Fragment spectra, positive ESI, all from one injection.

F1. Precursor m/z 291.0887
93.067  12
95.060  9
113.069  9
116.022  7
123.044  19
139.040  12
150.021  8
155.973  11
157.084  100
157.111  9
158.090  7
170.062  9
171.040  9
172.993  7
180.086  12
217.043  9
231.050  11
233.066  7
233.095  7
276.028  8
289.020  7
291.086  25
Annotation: Small ions: 139.040 C7H7O3+, 95.060 C5H7N2+. Retention time: 44 s.

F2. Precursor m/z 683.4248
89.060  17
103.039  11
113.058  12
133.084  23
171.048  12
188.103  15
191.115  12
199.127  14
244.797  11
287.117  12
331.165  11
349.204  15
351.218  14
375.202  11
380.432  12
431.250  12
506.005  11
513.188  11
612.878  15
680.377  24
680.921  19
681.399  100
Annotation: Small ions: 103.039 C4H7O3+, 89.060 C4H9O2+. Retention time: 245 s.

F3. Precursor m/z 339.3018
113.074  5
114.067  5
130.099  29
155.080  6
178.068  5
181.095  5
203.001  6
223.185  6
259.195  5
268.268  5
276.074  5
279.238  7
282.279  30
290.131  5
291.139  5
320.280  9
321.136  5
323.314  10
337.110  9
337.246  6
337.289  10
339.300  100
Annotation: Not annotated. Retention time: 347 s.

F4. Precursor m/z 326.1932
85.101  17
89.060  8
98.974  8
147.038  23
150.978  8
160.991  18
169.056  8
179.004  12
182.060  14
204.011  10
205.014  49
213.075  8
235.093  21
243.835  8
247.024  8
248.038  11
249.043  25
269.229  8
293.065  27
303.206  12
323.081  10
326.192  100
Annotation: Small ions: 89.060 C4H9O2+, 85.101 C6H13+. Retention time: 400 s.

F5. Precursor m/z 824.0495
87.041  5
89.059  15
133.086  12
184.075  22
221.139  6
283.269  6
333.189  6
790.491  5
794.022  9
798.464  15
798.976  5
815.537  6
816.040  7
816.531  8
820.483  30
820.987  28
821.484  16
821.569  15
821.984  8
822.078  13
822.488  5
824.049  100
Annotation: Small ions: 133.086 C6H13O3+, 89.059 C4H9O2+. Retention time: 437 s.

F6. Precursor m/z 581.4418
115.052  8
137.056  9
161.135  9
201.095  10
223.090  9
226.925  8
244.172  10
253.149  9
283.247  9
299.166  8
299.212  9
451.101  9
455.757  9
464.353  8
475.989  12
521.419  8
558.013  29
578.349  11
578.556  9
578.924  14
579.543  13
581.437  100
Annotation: Losses from the precursor: C2H4O2 to 521.419. Retention time: 541 s.
